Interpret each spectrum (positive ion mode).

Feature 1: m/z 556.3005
mz=86.097 int=1337 C5H12N+
mz=104.107 int=8496 C5H14NO+
mz=373.235 int=2356
mz=497.227 int=10000 C23H39NaO8P+ loss of C3H9N
mz=556.299 int=891 C26H48NNaO8P+ (precursor)
Assignment: C26H48NNaO8P+; most likely C26H48NO8P as [M+Na]+. No structure assigned. (p = 0.82). Retention time: 423 s.
Possible structures for C26H48NO8P [M+Na]+ (probability): CCCCCc1oc(CCCCCCC(=O)OCC(O)COP(=O)([O-])OCC[N+](C)(C)C)c(C)c1C (in silico): 12%; CCCCCc1oc(CCCCCCC(=O)OC(CO)COP(=O)([O-])OCC[N+](C)(C)C)c(C)c1C (in silico): 5%; not listed: 83%

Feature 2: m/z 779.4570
mz=83.050 int=2935 C5H7O+
mz=85.029 int=3708 C4H5O2+
mz=111.044 int=3867 C6H7O2+
mz=129.055 int=2830 C6H9O3+
mz=141.018 int=4165 C6H5O4+
mz=147.065 int=1956 C6H11O4+
mz=159.029 int=1542 C6H7O5+
mz=203.179 int=1279 C15H23+
mz=219.174 int=2119 C15H23O+
mz=245.190 int=3262 C17H25O+
mz=305.086 int=1411 C12H17O9+
mz=381.315 int=1455 C27H41O+
mz=421.346 int=5811 C30H45O+
mz=439.357 int=10000 C30H47O2+
Assignment: C42H67O13+; most likely C42H66O13 as [M+H]+. No structure assigned. Class: Prenol lipids. (p = 0.89). Retention time: 422 s.

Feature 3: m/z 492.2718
mz=126.128 int=555 C8H16N+
mz=238.180 int=3552 C14H24NO2+
mz=269.174 int=845 C15H25O4+
mz=302.247 int=442 C20H32NO+
mz=320.258 int=10000 C20H34NO2+
mz=351.254 int=721 C21H35O4+
mz=492.272 int=1124 C23H43NO8P+ (precursor)
Assignment: A weak lead: LPE 18:3;O, C23H42NO8P, [M+H]+. A better scan would help confirm this. (p = 0.66). Retention time: 418 s.

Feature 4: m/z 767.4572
mz=97.029 int=1259 C5H5O2+
mz=109.101 int=1914 C8H13+
mz=141.018 int=3633 C6H5O4+
mz=159.029 int=1403 C6H7O5+
mz=177.164 int=1517 C13H21+
mz=189.163 int=1338 C14H21+
mz=203.179 int=3611 C15H23+
mz=215.179 int=1247 C16H23+
mz=217.195 int=2235 C16H25+
mz=221.190 int=1661 C15H25O+
mz=233.190 int=1530 C16H25O+
mz=405.353 int=1487 C30H45+
mz=423.362 int=10000 C30H47O+
mz=441.372 int=7588 C30H49O2+
Assignment: [M+H]+ of C41H66O13; probably Soyasaponin IV, CC1(C)CC(O)C2(C)CCC3(C)C(=CCC4C5(C)CCC(OC6OC(C(=O)O)C(O)C(O)C6OC6OCC(O)C(O)C6O)C(C)(CO)C5CCC43C)C2C1 or a near isomer. (p = 0.82). Retention time: 416 s.
Possible structures for C41H66O13 [M+H]+ (probability): Soyasaponin IV, CC1(C)CC(O)C2(C)CCC3(C)C(=CCC4C5(C)CCC(OC6OC(C(=O)O)C(O)C(O)C6OC6OCC(O)C(O)C6O)C(C)(CO)C5CCC43C)C2C1: 30%; CC1(C)CC(O)C2(C)CCC3(C)C(=CCC4C5(C)CCC(OC6OC(C(=O)O)C(O)C(O)C6OC6OC(CO)C(O)C6O)C(C)(CO)C5CCC43C)C2C1: 5%; not listed: 65%

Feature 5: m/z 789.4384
mz=313.052 int=1098 C11H14NaO9+
mz=331.063 int=8755 C11H16NaO10+
mz=481.363 int=2568
mz=543.119 int=363
mz=701.446 int=449
mz=789.439 int=10000 C41H66NaO13+ (precursor)
Assignment: [M+Na]+ of C41H66O13; probably Soyasaponin IV, CC1(C)CC(O)C2(C)CCC3(C)C(=CCC4C5(C)CCC(OC6OC(C(=O)O)C(O)C(O)C6OC6OCC(O)C(O)C6O)C(C)(CO)C5CCC43C)C2C1 or a near isomer. (p = 0.78). Retention time: 416 s.
Possible structures for C41H66O13 [M+Na]+ (probability): Soyasaponin IV, CC1(C)CC(O)C2(C)CCC3(C)C(=CCC4C5(C)CCC(OC6OC(C(=O)O)C(O)C(O)C6OC6OCC(O)C(O)C6O)C(C)(CO)C5CCC43C)C2C1: 23%; not listed: 77%

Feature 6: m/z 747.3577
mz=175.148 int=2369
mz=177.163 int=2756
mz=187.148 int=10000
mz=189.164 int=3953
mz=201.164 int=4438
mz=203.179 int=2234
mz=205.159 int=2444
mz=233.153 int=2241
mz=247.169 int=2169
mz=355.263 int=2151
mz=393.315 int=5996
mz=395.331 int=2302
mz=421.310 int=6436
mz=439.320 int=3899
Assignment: Ranked ion formulas (unconfirmed): C39H55O14+, score 0.74. The first would be C39H54O14 as [M+H]+. If C39H55O14+: main product ions: 439.320 C29H43O3+, 421.310 C29H41O2+, 395.331 C28H43O+, 393.315 C28H41O+, 355.263 C24H35O2+, 247.169 C16H23O2+, 233.153 C15H21O2+, 205.159 C14H21O+, 203.179 C15H23+, 201.164 C15H21+, 189.164 C14H21+, 187.148 C14H19+, 177.163 C13H21+, 175.148 C13H19+. Retention time: 424 s.

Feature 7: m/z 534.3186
mz=86.097 int=768 C5H12N+
mz=104.107 int=9907 C5H14NO+
mz=184.073 int=10000 C5H15NO4P+
mz=516.308 int=901 C26H47NO7P+ loss of H2O
mz=534.319 int=3977 C26H49NO8P+ (precursor)
Assignment: Likely the lipid PC 18:2 (C26H48NO8P, [M+H]+). (p = 0.88). Retention time: 421 s.

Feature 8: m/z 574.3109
mz=86.097 int=1431 C5H12N+
mz=104.107 int=10000 C5H14NO+
mz=146.982 int=934 C2H5NaO4P+
mz=303.156 int=409
mz=391.245 int=1090 C21H36NaO5+
mz=399.154 int=441 C17H29NaO7P+
mz=427.149 int=6660
mz=486.223 int=5938 C21H38NNaO8P+ loss of C5H12O
mz=497.228 int=748
mz=515.237 int=1644 C23H41NaO9P+ loss of C3H9N
Assignment: A weak lead: LPC 18:2;O2, C26H50NO9P, [M+Na]+. (p = 0.55). Retention time: 425 s.

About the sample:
Sample origin: Medicago lupulina
Mass spectrometer: Orbitrap Fusion
Setting: botanical garden, adult live plants
Study: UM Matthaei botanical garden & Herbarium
